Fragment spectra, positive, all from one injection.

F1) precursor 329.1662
strong (>30%): 105.0353 [C4H6FO2+] 149.0635
medium (5-30%): 93.0704 95.0518 95.0896 97.0681 107.0900 109.1033 111.0471 119.0889 121.0337 121.0677 123.0468 123.0841 133.1057 135.1213 137.0608 [C8H9O2+ loss of C11H13FN2] 137.0968 139.0090 139.0760 [C8H11O2+ loss of C11H11FN2] 149.0995 151.0801 155.0764 165.0581 181.0854 183.0680 255.1305 [C16H16FN2+ loss of C3H6O2]
weak (<5%): 125.0636 125.1007 131.0738 135.0843 151.1169 171.1238 177.1294 189.1304 203.1491
Assignment: Tentative composition C19H22FN2O2+. Estimated probability 0.56. RT = 6.1 min.
Possible structures for C19H21FN2O2 [M+H]+ (probability): 0.37 Fc1ccc(N2CCN(Cc3ccc4c(c3)OCCO4)CC2)cc1; 0.63 other

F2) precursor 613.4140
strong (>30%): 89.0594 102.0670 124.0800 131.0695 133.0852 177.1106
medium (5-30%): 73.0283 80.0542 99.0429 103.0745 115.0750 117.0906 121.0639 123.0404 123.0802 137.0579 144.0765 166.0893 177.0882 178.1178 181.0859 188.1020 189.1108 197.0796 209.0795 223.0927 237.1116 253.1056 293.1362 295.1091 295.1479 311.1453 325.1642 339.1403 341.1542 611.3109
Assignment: Small ions: 89.0594 C4H9O2+, 73.0283 C3H5O2+. Commonly read as 89.0594 (polyethylene glycol unit), though other structures fit. RT = 5.6 min

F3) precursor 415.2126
strong (>30%): 119.0853 [C9H11+]
medium (5-30%): 81.0695 [C6H9+] 91.0541 [C7H7+] 95.0853 [C7H11+] 97.0647 [C6H9O+] 99.0434 [C5H7O2+] 109.0658 [C7H9O+] 113.0598 [C6H9O2+] 120.0882 121.1011 [C9H13+] 123.0439 [C7H7O2+] 123.0808 133.0636 [C9H9O+] 133.1019 [C10H13+] 135.0820 147.1173 [C11H15+] 171.1202 179.1096 197.0774 209.0797 [C11H13O4+] 223.0982 [C12H15O4+ loss of C12H16O2] 255.1278 283.1132 [C21H15O+ loss of C3H16O5] 413.2808
weak (<5%): 93.0703 [C7H9+] 131.0758 135.1163 [C10H15+] 139.0078 151.0747 [C9H11O2+] 157.1006 163.0786 167.1100 215.1770 [C16H23+] 237.1104 [C13H17O4+ loss of C11H14O2] 395.2981 412.2597
Assignment: Tentative composition C24H31O6+. Estimated probability 0.80. RT = 5.8 min

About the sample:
Source: Homo sapiens
Acquired on: maXis
Run details: extract: 90% ethanol, resuspended in 50% methanol; method: C18 RP-UHPLC, positive ESI, Bruker maXis Impact HD; material: feces (swab extract)
Project: feeding study
Repository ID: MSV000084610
